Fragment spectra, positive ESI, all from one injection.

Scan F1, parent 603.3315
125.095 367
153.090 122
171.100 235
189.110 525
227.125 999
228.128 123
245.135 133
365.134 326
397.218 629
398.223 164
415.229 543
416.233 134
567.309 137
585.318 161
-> Neutral losses: H2O to 585.318, 2 H2O to 567.309. Best ion formula, uncertain: C30H51O12+. Another ion of the same compound would help confirm this. Much of the strong signal is not assigned to this ion. Observed at 5.8 min.

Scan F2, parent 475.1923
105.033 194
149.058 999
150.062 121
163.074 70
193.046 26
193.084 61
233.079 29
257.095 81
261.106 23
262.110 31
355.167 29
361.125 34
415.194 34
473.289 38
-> Best ion formula, uncertain: C25H31O9+. Another ion of the same compound would help confirm this. Estimated probability 0.52. Observed at 5.7 min.

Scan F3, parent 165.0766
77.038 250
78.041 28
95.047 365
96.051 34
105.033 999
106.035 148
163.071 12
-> Formula candidates: C7H9N4O+ (71% of fragment height). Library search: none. Observed at 6.8 min.

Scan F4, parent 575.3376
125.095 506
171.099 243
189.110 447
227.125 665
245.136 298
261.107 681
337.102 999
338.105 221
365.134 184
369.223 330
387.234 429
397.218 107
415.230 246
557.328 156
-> Neutral losses: H2O to 557.328. Best ion formula, uncertain: C29H51O11+. This scan alone may not settle the call. Much of the strong signal is not assigned to this ion. Observed at 5.7 min.

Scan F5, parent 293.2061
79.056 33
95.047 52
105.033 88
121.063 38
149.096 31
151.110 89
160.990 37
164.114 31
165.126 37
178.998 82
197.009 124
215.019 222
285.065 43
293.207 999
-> Best ion formula, uncertain: C16H30NaO3+. This scan alone may not settle the call. Observed at 6.3 min.

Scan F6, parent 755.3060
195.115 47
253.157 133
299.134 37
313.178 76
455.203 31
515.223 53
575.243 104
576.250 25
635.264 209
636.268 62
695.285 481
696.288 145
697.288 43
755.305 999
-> Neutral losses: C2H4O2 to 695.285, C6H12O6 to 575.243. No formula scored well. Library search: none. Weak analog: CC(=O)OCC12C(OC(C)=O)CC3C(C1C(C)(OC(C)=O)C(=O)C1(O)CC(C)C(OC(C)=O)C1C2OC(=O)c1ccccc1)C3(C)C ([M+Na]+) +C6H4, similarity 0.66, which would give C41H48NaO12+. Observed at 5.5 min.

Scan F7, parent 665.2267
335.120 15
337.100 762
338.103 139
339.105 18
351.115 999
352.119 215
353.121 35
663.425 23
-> Formula candidates: C28H41O18+ (95% of fragment height). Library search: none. Observed at 6.4 min.

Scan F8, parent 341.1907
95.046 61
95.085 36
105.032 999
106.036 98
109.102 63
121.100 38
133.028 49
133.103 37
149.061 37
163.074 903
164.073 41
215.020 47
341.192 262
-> Formula candidates: C13H29N2O8+ (90% of fragment height). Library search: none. Observed at 5.8 min.

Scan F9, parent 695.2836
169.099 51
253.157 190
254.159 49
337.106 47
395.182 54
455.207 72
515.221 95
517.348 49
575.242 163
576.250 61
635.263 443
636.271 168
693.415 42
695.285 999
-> Neutral losses: C2H4O2 to 635.263, C6H12O6 to 515.221. Best ion formula, uncertain: C32H48NaO15+. Estimated probability 0.58. Observed at 5.5 min.

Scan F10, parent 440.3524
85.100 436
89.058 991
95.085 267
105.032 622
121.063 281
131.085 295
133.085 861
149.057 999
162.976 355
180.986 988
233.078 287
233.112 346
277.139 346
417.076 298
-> Best ion formula, uncertain: C22H50NO7+. This scan alone may not settle the call. Much of the strong signal is not assigned to this ion. Observed at 6.4 min.

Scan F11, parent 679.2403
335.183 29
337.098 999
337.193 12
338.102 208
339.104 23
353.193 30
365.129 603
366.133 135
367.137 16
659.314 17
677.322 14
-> Formula candidates: C29H43O18+ (93% of fragment height); C36H39O13+ (93% of fragment height). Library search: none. Observed at 6.6 min.

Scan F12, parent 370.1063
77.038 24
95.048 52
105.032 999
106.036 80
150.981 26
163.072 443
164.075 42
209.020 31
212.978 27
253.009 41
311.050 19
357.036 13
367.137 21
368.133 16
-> Formula candidates: C15H20N3O6S+ (85% of fragment height). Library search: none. Observed at 6.8 min.

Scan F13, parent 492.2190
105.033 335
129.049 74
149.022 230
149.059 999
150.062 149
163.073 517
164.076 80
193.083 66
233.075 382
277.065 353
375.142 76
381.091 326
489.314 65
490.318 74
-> Best ion formula, uncertain: C25H34NO9+. Another ion of the same compound would help confirm this. Observed at 5.7 min.

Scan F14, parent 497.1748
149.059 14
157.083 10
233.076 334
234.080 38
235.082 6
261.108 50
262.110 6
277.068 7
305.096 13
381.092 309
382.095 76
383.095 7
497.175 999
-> The ion is C25H30NaO9+. This scan alone may not settle the call. Observed at 5.7 min.

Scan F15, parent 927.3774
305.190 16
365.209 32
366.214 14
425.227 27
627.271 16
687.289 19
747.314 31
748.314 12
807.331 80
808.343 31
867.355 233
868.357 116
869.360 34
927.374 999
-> Neutral losses: C2H4O2 to 867.355, C6H12O6 to 747.314. No formula scored well. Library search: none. Observed at 5.9 min.

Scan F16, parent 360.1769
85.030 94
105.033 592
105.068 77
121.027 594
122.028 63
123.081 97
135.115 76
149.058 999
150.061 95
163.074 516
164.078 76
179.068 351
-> The ion is C20H26NO5+. This scan alone may not settle the call. Estimated probability 0.92. Observed at 6.0 min.

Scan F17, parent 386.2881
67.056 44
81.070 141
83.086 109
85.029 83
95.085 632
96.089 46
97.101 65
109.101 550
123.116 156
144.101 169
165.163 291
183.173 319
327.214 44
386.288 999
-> Likely formula C21H39NO5 ([M+H]+, ion C21H40NO5+). Estimated probability 0.85. Observed at 5.5 min.

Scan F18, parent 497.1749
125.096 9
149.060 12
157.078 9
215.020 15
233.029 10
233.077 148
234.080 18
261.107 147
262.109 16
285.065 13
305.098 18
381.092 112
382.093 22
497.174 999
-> Best ion formula, uncertain: C25H30NaO9+. This scan alone may not settle the call. Estimated probability 0.73. Observed at 5.7 min.

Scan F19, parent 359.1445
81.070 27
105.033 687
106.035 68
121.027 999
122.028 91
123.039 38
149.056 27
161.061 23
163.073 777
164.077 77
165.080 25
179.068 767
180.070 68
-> Likely formula C20H22O6 ([M+H]+, ion C20H23O6+). Class: Benzene and substituted derivatives. This scan alone may not settle the call. Estimated probability 0.87. Observed at 5.9 min.

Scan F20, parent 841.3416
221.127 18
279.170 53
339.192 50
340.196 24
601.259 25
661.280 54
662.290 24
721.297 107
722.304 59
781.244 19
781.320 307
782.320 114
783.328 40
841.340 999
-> Neutral losses: C2H4O2 to 781.320, C6H12O6 to 661.280. No formula scored well. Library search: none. Observed at 5.7 min.

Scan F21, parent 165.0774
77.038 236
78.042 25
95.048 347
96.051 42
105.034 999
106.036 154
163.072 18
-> Formula candidates: C7H9N4O+ (70% of fragment height). The first would be C7H8N4O as [M+H]+. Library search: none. Observed at 6.8 min.

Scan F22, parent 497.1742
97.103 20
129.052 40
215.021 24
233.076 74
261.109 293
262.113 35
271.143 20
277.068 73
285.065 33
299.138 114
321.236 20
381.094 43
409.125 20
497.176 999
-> Likely formula C25H30O9 ([M+Na]+, ion C25H30NaO9+). Class: Benzene and substituted derivatives. This scan alone may not settle the call. Estimated probability 0.87. Observed at 5.6 min.

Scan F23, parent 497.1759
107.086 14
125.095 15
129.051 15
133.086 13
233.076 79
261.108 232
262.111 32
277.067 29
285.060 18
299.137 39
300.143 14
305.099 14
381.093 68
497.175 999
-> Likely formula C25H30O9 ([M+Na]+, ion C25H30NaO9+). Class: Benzene and substituted derivatives. Estimated probability 0.89. Observed at 5.6 min.

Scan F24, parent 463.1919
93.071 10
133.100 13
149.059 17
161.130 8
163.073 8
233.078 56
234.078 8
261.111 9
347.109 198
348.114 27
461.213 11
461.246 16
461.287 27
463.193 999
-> Likely formula C22H32O9 ([M+Na]+, ion C22H32NaO9+). Estimated probability 0.85. Observed at 5.4 min.

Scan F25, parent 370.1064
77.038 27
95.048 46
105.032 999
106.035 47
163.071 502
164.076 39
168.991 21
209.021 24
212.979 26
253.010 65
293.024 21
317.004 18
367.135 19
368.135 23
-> Formula candidates: C15H20N3O6S+ (81% of fragment height). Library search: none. Observed at 6.8 min.

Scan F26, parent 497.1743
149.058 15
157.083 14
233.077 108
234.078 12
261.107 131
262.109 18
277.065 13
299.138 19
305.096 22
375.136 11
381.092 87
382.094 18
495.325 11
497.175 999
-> Likely formula C25H30O9 ([M+Na]+, ion C25H30NaO9+). Class: Benzene and substituted derivatives. This scan alone may not settle the call. Estimated probability 0.87. Observed at 5.6 min.

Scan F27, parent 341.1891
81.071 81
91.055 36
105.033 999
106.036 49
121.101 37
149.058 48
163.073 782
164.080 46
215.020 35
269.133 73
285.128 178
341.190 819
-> Neutral losses: C4H8 to 285.128. By mass alone: 81.071 C6H9+. No formula scored well. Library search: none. Observed at 5.9 min.

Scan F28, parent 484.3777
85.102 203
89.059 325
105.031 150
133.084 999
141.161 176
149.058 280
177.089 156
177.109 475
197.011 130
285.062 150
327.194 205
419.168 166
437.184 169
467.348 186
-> By mass alone: 89.059 C4H9O2+, 85.102 C6H13+. Often a marker: 89.059 (polyethylene glycol unit); isomers are possible. No formula scored well. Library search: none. Observed at 6.4 min.

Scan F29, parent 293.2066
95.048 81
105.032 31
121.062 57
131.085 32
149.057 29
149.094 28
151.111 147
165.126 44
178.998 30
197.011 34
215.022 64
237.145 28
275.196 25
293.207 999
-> Neutral losses: H2O to 275.196, C4H8 to 237.145. No formula scored well. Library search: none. Observed at 6.3 min.

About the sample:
Source: Homo sapiens
Acquired on: maXis
Preparation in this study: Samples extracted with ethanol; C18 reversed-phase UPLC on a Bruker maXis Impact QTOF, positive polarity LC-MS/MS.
Material: feces
Clinical group: healthy late preterm infant
Method: C18 RP-UPLC maXis Impact positive mode
